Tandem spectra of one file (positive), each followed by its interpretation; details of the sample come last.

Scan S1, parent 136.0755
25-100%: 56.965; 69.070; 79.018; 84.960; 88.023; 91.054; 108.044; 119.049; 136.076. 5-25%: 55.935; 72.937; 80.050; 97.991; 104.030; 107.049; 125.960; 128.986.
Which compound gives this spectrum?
Composition C8H10NO+; not identified further. May be an in-source fragment. Retention time: 1.7 min.
Assigned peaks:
136.076 = C8H10NO+ (precursor)
119.049 = C8H7O+
108.044 = C6H6NO+
107.049 = C7H7O+
91.054 = C7H7+
80.050 = C5H6N+
79.018 = C5H3O+
69.070 = C5H9+

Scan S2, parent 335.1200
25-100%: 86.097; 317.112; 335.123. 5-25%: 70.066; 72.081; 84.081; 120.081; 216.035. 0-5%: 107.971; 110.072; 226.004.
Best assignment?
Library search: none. No formula scored well. By mass alone: 120.081 C8H10N+, 110.072 C5H8N3+, 86.097 C5H12N+, 84.081 C5H10N+, 72.081 C4H10N+, 70.066 C4H8N+. Possible markers: 120.081 (phenylalanine immonium), 86.097 (leucine or isoleucine immonium), 84.081 (lysine or pipecolate immonium). Retention time: 1.9 min.

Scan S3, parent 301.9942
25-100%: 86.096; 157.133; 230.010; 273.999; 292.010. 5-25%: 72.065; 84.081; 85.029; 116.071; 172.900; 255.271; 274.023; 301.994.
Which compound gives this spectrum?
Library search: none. No formula scored well. Losses from the precursor: CO to 273.999. By mass alone: 86.096 C5H12N+, 85.029 C4H5O2+, 84.081 C5H10N+. Possible markers: 86.096 (leucine or isoleucine immonium). Retention time: 1.7 min.

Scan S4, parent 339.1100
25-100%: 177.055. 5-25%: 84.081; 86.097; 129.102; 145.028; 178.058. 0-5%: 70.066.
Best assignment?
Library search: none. Ranked ion formulas (unconfirmed): C16H20ClN2O4+ (92% of fragment height). By mass alone: 129.102 C6H13N2O+, 86.097 C5H12N+, 84.081 C5H10N+. Retention time: 2.1 min.

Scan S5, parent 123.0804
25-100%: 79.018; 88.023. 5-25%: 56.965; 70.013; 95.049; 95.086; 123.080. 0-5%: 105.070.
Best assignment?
C8H11O+; most likely C8H10O as [M+H]+. No structure assigned. Retention time: 1.7 min.

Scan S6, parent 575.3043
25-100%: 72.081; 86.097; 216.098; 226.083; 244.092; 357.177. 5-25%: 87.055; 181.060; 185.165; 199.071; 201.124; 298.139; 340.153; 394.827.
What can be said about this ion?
C24H43N6O10+; most likely C24H42N6O10 as [M+H]+. No structure assigned. Retention time: 2.0 min.
Assigned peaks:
357.177 = C15H25N4O6+
244.092 = C9H14N3O5+
226.083 = C9H12N3O4+
216.098 = C8H14N3O4+
201.124 = C9H17N2O3+
199.071 = C8H11N2O4+
185.165 = C10H21N2O+
87.055 = C3H7N2O+
86.097 = C5H12N+
72.081 = C4H10N+

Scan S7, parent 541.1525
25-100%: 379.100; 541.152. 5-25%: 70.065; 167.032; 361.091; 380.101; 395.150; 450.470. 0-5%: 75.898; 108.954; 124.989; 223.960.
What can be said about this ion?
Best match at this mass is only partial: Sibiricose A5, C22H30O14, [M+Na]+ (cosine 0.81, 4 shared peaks). No formula scored well. Losses from the precursor: C6H10O5 to 379.100. By mass alone: 70.065 C4H8N+. Retention time: 2.1 min.

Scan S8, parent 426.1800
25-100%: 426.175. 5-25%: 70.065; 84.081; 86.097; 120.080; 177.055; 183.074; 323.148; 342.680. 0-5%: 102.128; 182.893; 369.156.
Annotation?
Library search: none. Ranked ion formulas (unconfirmed): C17H34NO7P2+ (78% of fragment height). By mass alone: 120.080 C8H10N+, 102.128 C6H16N+, 86.097 C5H12N+, 84.081 C5H10N+, 70.065 C4H8N+. Possible markers: 120.080 (phenylalanine immonium), 86.097 (leucine or isoleucine immonium), 84.081 (lysine or pipecolate immonium). Retention time: 1.9 min.

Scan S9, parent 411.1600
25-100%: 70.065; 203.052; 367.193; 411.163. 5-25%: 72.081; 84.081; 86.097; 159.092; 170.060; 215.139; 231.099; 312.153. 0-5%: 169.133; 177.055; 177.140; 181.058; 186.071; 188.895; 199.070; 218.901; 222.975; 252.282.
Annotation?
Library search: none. No formula scored well. By mass alone: 169.133 C9H17N2O+, 86.097 C5H12N+, 84.081 C5H10N+, 72.081 C4H10N+, 70.065 C4H8N+. Possible markers: 86.097 (leucine or isoleucine immonium), 84.081 (lysine or pipecolate immonium), 70.065 (proline immonium). Retention time: 2.1 min.

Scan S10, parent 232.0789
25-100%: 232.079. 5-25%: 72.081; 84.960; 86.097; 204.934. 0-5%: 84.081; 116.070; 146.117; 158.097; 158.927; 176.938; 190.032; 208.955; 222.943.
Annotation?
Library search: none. No formula scored well. By mass alone: 158.097 C11H12N+, 116.070 C5H10NO2+, 72.081 C4H10N+. Retention time: 1.7 min.

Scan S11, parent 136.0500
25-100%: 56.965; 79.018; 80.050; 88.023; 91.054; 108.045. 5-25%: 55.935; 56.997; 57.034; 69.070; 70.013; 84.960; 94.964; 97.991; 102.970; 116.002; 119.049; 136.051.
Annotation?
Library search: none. No formula scored well. By mass alone: 108.045 C6H6NO+, 80.050 C5H6N+, 79.018 C5H3O+, 69.070 C5H9+, 57.034 C3H5O+, 56.997 C2HO2+. Retention time: 1.7 min.

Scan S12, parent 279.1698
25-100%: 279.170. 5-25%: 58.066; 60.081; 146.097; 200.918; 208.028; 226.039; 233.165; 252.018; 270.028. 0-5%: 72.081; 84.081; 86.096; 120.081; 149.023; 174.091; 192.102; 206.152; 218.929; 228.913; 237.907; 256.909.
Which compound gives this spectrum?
Ion formula probably C15H23N2O3+. Retention time: 1.8 min.

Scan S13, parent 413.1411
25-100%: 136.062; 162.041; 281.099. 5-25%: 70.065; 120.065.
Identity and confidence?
[M+H]+ of C15H20N6O8, probably N6-Threonylcarbamoyladenosine, CC(O)C(NC(=O)Nc1ncnc2c1ncn2C1OC(CO)C(O)C1O)C(=O)O. Retention time: 1.9 min.
Assigned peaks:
281.099 = C10H13N6O4+ from *n1cnc2c(NC(=O)NC(C(=O)O)C(C)O)ncnc21
162.041 = C6H4N5O+
136.062 = C5H6N5+ protonated adenine
120.065 = C4H10NO3+ from *NC(C(=O)O)C(C)O
70.065 = C4H8N+
Possible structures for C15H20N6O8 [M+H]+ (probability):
N6-Threonylcarbamoyladenosine, CC(O)C(NC(=O)Nc1ncnc2c1ncn2C1OC(CO)C(O)C1O)C(=O)O, p=76%
something else, p=24%

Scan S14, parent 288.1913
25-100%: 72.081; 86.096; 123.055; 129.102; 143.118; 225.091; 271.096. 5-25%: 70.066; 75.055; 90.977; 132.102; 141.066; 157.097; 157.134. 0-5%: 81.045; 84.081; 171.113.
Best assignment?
C13H26N3O4+; most likely C13H25N3O4 as [M+H]+. No structure assigned. This scan alone may not settle the call. Retention time: 1.7 min.
Assigned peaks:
171.113 = C8H15N2O2+
157.134 = C8H17N2O+
157.097 = C7H13N2O2+
143.118 = C7H15N2O+
141.066 = C6H9N2O2+
132.102 = C6H14NO2+
129.102 = C6H13N2O+
123.055 = C6H7N2O+
86.096 = C5H12N+
84.081 = C5H10N+
81.045 = C4H5N2+
75.055 = C2H7N2O+
72.081 = C4H10N+
70.066 = C4H8N+
Possible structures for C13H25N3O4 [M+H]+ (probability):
Gly-Ile-Val, CCC(C)C(NC(=O)CN)C(=O)NC(C(=O)O)C(C)C, p=19%
Gly-Leu-Val, CC(C)CC(NC(=O)CN)C(=O)NC(C(=O)O)C(C)C, p=6%
something else, p=75%

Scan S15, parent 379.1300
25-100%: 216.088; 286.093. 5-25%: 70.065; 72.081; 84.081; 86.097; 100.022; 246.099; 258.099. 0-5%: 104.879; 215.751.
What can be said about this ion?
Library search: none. No formula scored well. By mass alone: 86.097 C5H12N+, 84.081 C5H10N+, 72.081 C4H10N+, 70.065 C4H8N+. Possible markers: 70.065 (proline immonium). Retention time: 1.9 min.

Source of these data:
Sample origin: Homo sapiens
Mass spectrometer: Q Exactive
Preparation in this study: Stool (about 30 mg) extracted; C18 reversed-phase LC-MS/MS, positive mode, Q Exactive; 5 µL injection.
Material: feces
Method: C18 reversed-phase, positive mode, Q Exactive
Clinical group: inflammatory bowel disease
Title: SEED - Hyperbaric
